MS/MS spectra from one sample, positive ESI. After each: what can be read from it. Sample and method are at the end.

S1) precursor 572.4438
572.4361 → 100 "C28H62NO10+ (precursor)"
556.4142 → 9
555.4121 → 52 "C28H59O10+"
415.2531 → 14 "C18H39O10+"
344.1657 → 9
283.1759 → 9 "C12H27O7+"
273.2389 → 12
266.1685 → 10
239.1464 → 16
133.0854 → 33 "C6H13O3+"
105.0706 → 8 "C8H9+"
89.0595 → 39 "C4H9O2+"
76.0767 → 10
71.0855 → 11 "C5H11+"
Annotation: C28H62NO10+; most likely C28H58O10 as [M+NH4]+. No structure assigned. Likely class: Organooxygen compounds. A better scan would help confirm this. It comes off at 573 s.
Possible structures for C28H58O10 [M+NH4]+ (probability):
- CCCCCCCCCCOCCOCCOCCOCCOCCOCCOCCOCCOCCO: 0.11
- CCCCCCC(CCC)OCCOCCOCCOCCOCCOCCOCCOCCOCCO: 0.04
- CCCCCCCCC(C)OCCOCCOCCOCCOCCOCCOCCOCCOCCO (in silico): 0.03
- other: 0.82

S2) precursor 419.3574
305.1556 → 5
304.1322 → 18
283.0581 → 8
234.9333 → 9
135.0796 → 8 "C9H11O+"
107.0480 → 100 "C7H7O+"
85.1037 → 8
71.0847 → 29 "C5H11+"
Annotation: [M+H]+ of C27H46O3; a weak lead is octadecyl 3-(4-hydroxyphenyl)propanoate, CCCCCCCCCCCCCCCCCCOC(=O)CCc1ccc(O)cc1 or something close to it. It comes off at 630 s.
Possible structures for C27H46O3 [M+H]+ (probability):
- octadecyl 3-(4-hydroxyphenyl)propanoate, CCCCCCCCCCCCCCCCCCOC(=O)CCc1ccc(O)cc1: 0.38
- other: 0.62

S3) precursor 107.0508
107.0490 → 100 "C7H7O+ (precursor)"
91.0575 → 2
79.0549 → 11 "C6H7+"
79.0184 → 4 "C5H3O+"
77.0395 → 10 "C6H5+"
Annotation: Tentative composition C7H7O+. Possibly formed in the source. It comes off at 639 s.

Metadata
Acquired on: 6560 Q-TOF LC/MS
Study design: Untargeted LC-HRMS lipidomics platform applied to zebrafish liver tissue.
Run type: pooled QC
Title: Lipidomics of zebrafish liver tissues
